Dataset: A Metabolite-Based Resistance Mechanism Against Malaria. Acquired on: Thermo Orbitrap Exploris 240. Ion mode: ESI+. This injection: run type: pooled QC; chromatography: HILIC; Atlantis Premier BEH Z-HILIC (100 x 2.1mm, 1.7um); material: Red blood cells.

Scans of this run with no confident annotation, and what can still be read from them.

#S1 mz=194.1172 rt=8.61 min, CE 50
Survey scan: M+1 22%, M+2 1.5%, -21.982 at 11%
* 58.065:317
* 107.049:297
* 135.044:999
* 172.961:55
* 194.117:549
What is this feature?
[M]+ of C11H16NO2; best candidate, uncertain: (4-carboxyphenyl)methyl-trimethylazanium, C[N+](C)(C)Cc1ccc(C(=O)O)cc1. Confidence 0.58.
Chance of each structure for C11H16NO2 [M]+: (4-carboxyphenyl)methyl-trimethylazanium, C[N+](C)(C)Cc1ccc(C(=O)O)cc1 58%; (3-carboxyphenyl)methyl-trimethylazanium, C[N+](C)(C)Cc1cccc(C(=O)O)c1 6%; something else 36%
Assigned peaks: 194.117 C11H16NO2+ (precursor); 135.044 C8H7O2+; 107.049 C7H7O+; 58.065 C3H8N+

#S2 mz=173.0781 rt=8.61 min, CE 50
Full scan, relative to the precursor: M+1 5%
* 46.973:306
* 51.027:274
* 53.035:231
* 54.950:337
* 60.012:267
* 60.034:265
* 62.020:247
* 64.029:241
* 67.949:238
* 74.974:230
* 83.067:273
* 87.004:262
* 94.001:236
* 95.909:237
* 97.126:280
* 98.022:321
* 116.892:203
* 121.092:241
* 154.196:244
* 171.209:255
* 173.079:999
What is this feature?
Ion formula C6H14NaO4+; adduct and structure open. This ion alone may not settle the call. Much of the strong signal is not assigned to this ion.

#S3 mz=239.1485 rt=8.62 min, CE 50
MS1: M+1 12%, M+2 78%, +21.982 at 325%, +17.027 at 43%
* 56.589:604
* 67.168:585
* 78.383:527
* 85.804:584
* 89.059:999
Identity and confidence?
Ion formula C10H23O6+; adduct and structure open. This scan alone may not settle the call. Much of the strong signal is not assigned to this ion.

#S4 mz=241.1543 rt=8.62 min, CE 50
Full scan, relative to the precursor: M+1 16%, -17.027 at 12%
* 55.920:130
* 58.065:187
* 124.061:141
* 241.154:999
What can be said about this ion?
Ion formula probably C12H21N2O3+.

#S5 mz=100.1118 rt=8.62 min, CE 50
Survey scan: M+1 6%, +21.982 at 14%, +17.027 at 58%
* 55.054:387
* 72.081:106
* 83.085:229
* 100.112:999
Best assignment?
C6H14N+; most likely C6H13N as [M+H]+. No structure assigned. Likely class: Organonitrogen compounds. Confidence 0.88.
Chance of each structure for C6H13N [M+H]+: Cyclohexylamine, NC1CCCCC1 12%; 2,2,3,3-tetramethylaziridine, CC1(C)NC1(C)C 4%; something else 84%
Assigned peaks: 100.112 C6H14N+ (precursor); 83.085 C6H11+; 72.081 C4H10N+; 55.054 C4H7+

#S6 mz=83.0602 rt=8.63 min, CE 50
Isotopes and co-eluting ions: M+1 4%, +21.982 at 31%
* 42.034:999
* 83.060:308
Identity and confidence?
Ion formula C4H7N2+; adduct and structure open. This scan alone may not settle the call. Confidence 0.98.
Assigned peaks: 83.060 C4H7N2+ (precursor); 42.034 C2H4N+

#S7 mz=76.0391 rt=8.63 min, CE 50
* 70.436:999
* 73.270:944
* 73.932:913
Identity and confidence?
Ion formula probably C2H6NO2+. This scan alone may not settle the call. Much of the strong signal is not assigned to this ion.

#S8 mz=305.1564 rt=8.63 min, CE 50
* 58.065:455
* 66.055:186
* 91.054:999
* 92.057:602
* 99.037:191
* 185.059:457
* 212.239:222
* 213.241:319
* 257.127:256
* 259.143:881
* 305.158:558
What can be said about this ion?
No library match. No formula scored well. The spectrum may be mixed.

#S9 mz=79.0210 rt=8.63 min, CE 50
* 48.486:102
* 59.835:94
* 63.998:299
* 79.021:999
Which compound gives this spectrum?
[M+H]+ of C2H6OS, probably Dimethyl sulfoxide, C[S+](C)[O-]. This scan alone may not settle the call. Confidence 0.83.
Chance of each structure for C2H6OS [M+H]+: Dimethyl sulfoxide, C[S+](C)[O-] 83%; 2-Mercaptoethanol, OCCS 3%; something else 14%

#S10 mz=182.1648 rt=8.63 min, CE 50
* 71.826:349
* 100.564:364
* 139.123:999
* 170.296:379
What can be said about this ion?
Ion formula C10H20N3+; adduct and structure open. This scan alone may not settle the call. Much of the strong signal is not assigned to this ion. The spectrum may be mixed.

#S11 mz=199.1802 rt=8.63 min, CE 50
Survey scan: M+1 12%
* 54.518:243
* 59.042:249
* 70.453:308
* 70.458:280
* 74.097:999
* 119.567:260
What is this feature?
Ion formula C11H23N2O+; adduct and structure open. This scan alone may not settle the call. Much of the strong signal is not assigned to this ion.

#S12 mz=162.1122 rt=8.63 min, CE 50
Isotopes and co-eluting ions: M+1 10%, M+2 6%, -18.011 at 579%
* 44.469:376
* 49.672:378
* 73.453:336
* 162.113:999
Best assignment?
Ion formula C7H16NO3+; adduct and structure open. This scan alone may not settle the call. Much of the strong signal is not assigned to this ion.

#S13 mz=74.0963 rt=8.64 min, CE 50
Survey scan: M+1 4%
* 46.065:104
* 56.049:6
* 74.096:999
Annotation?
Ion formula C4H12N+; adduct and structure open. Likely class: Organonitrogen compounds. Possibly formed in the source. Confidence 1.00.
Assigned peaks: 74.096 C4H12N+ (precursor); 46.065 C2H8N+

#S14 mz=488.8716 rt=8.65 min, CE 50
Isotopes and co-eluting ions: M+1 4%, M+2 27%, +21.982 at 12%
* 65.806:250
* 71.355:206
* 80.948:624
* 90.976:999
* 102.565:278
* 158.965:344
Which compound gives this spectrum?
Probably not a sample metabolite as such: salt cluster ion, C6H6O12ClNa8+. Confidence 0.77.

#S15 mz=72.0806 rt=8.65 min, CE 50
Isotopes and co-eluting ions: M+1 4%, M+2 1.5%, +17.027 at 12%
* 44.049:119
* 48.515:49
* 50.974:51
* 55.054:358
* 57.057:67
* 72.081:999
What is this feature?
C4H10N+; most likely C4H9N as [M+H]+. No structure assigned. Confidence 0.90.
Chance of each structure: Pyrrolidine, C1CCNC1 as [M+H]+ 21%; 1-amino-2-methylpropan-2-ol, CC(C)(O)CN as [M+H-H2O]+ 5%; something else 74%
Assigned peaks: 72.081 C4H10N+ (precursor); 55.054 C4H7+; 44.049 C2H6N+

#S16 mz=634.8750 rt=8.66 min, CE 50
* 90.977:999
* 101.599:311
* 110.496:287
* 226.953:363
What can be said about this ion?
Reads as inorganic or metal-containing ion. This scan alone may not settle the call. Confidence 0.78.
